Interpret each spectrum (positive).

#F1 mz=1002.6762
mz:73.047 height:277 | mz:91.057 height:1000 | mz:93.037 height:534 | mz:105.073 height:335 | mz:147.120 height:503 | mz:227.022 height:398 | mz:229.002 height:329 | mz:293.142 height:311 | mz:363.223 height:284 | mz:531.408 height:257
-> No confident match or formula. Retention time: 662 s.

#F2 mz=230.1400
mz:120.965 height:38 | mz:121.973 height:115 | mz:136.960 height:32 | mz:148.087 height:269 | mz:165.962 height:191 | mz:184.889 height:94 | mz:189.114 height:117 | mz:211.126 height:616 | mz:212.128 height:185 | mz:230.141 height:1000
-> Ion formula probably C12H16N5+. This spectrum alone may not be enough to confirm it. Retention time: 661 s.

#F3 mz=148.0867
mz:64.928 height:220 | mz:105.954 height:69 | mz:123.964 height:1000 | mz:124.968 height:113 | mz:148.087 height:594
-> Ion formula C8H10N3+; adduct and structure open. Another ion of the same compound would help confirm this. Much of the strong signal is not assigned to this ion. Retention time: 660 s.

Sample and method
Mass spectrometer: Q Exactive
Sample: run type: blank; method: Kinetex 1.3 um C18
Study: NIST Standard Reference Material Human Serum - Column Comparability
